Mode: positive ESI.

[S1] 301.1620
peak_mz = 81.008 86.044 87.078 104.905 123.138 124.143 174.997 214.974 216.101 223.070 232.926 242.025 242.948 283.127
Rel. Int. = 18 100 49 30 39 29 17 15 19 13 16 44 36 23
Unknown. RT = 8.8 min

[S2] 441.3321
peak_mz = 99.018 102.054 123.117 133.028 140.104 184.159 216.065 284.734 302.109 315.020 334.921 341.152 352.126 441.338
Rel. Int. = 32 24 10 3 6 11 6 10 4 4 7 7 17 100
No confident match or formula. RT = 8.8 min

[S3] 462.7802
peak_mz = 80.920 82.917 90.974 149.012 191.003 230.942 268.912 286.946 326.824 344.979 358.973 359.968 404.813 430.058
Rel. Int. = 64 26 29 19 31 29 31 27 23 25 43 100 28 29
Reads as inorganic or metal-containing ion. RT = 8.9 min

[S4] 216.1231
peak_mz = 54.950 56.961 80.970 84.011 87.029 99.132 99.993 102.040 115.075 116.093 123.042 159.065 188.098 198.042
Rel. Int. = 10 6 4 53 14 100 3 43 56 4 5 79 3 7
Best ion formula, uncertain: C10H18NO4+. Some main peaks are unassigned, so the spectrum may be mixed. RT = 8.9 min

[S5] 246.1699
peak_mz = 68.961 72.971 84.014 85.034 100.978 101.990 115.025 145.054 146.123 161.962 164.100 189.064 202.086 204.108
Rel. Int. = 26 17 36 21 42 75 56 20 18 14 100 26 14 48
Best ion formula, uncertain: C12H24NO4+. Some main peaks are unassigned, so the spectrum may be mixed. RT = 8.9 min

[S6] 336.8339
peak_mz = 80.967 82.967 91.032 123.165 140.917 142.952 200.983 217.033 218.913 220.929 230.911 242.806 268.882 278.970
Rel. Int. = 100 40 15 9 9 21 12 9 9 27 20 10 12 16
Reads as inorganic or metal-containing ion. RT = 9.0 min

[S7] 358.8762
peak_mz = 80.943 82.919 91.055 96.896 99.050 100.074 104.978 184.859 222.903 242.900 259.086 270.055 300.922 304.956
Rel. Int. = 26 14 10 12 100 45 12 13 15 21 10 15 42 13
Unassigned. RT = 9.0 min

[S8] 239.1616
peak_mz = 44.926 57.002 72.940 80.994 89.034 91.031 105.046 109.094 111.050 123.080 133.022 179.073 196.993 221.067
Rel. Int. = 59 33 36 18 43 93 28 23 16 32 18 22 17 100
No annotation. RT = 9.0 min

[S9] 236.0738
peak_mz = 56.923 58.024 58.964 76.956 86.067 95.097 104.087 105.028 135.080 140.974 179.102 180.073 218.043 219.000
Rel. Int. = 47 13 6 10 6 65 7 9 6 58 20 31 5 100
Composition C12H14NO2S+; not identified further. This scan alone may not settle the call. Some main peaks are unassigned, so the spectrum may be mixed. RT = 9.0 min

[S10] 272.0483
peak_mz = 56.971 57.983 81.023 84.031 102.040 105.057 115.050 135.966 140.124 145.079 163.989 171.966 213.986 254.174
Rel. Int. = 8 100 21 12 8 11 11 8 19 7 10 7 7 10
Not annotated. RT = 9.0 min

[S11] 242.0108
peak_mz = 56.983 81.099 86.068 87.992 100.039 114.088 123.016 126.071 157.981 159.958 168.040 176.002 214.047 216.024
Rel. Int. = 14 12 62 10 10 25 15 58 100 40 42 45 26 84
No annotation. RT = 9.1 min

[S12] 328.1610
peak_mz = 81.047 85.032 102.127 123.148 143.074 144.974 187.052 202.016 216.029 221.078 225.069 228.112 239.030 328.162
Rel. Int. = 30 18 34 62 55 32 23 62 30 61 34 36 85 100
Unknown. RT = 9.1 min

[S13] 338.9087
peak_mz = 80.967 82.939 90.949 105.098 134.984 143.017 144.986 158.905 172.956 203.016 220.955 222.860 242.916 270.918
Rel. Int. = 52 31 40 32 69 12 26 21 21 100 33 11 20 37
Reads as inorganic or metal-containing ion. RT = 9.1 min

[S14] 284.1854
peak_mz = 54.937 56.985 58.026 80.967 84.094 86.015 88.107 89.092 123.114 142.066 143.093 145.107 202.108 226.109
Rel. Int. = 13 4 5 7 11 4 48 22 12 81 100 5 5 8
Best ion formula, uncertain: C15H26NO4+. RT = 9.1 min

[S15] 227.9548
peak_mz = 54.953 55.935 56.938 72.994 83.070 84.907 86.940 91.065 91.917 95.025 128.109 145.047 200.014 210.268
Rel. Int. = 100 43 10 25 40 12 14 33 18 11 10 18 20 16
Not annotated. RT = 9.1 min

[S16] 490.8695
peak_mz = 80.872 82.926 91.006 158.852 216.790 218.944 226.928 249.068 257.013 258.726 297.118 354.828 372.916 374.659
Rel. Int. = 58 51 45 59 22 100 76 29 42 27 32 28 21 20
Reads as inorganic or metal-containing ion. RT = 9.1 min

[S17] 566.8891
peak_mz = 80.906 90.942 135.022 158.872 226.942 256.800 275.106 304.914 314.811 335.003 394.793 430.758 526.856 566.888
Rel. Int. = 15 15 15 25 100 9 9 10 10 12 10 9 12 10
Reads as inorganic or metal-containing ion. RT = 9.1 min

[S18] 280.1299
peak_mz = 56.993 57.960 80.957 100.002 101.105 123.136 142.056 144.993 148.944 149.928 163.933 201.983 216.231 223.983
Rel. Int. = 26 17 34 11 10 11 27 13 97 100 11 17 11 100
No annotation. RT = 9.2 min

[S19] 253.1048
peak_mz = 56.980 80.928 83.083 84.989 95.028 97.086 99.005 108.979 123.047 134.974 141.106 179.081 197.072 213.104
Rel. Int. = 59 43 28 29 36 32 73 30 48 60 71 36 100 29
No annotation. RT = 9.2 min

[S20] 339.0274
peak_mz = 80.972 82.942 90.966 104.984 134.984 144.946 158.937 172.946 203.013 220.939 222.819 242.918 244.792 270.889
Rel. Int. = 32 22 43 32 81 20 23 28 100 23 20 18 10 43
Reads as inorganic or metal-containing ion. RT = 9.2 min

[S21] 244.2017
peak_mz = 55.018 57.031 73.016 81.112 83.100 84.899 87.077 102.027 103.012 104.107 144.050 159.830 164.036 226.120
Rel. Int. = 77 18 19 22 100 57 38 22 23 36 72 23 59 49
Unknown. RT = 9.2 min

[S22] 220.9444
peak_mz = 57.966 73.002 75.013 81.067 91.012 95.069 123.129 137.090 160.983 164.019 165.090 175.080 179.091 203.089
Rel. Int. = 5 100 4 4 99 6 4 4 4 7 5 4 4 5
Reads as siloxane background ion. This scan alone may not settle the call. RT = 9.2 min

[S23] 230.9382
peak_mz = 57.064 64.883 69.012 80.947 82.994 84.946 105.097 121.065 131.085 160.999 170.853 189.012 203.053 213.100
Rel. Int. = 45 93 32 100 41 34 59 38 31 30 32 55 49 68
No annotation. RT = 9.2 min

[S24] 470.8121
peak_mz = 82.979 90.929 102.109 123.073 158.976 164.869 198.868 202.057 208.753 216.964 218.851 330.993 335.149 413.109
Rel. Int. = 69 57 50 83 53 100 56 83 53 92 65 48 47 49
Reads as inorganic or metal-containing ion. This scan alone may not settle the call. RT = 9.3 min

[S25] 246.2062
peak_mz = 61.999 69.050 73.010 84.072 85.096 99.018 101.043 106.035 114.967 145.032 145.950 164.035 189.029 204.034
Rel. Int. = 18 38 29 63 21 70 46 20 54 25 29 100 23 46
Best ion formula, uncertain: C13H28NO3+. Some main peaks are unassigned, so the spectrum may be mixed. RT = 9.3 min

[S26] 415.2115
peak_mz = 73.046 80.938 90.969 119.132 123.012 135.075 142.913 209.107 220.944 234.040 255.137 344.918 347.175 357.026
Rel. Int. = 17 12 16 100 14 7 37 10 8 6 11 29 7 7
Best ion formula, uncertain: C24H31O6+. Some main peaks are unassigned, so the spectrum may be mixed. RT = 9.3 min

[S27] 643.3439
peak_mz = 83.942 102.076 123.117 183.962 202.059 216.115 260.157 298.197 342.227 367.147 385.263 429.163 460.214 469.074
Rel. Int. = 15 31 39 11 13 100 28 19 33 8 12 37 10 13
No annotation. RT = 9.3 min

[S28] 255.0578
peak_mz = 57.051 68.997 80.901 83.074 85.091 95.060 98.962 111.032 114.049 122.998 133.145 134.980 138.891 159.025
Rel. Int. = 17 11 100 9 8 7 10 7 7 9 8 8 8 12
Unknown. RT = 9.3 min

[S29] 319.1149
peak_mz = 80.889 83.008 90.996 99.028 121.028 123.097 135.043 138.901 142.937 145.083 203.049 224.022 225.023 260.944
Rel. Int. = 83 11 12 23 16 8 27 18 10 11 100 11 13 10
Best ion formula, uncertain: C15H20NaO6+. Some main peaks are unassigned, so the spectrum may be mixed. RT = 9.3 min

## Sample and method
Source: Homo sapiens
MS platform: Orbitrap Eclipse
Method: MS/MS in quadrupole linear ion trap
Material: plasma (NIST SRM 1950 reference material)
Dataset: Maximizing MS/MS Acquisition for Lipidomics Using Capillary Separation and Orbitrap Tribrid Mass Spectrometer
Keywords: lipidomics, nanoLC, tribrid instrument
MassIVE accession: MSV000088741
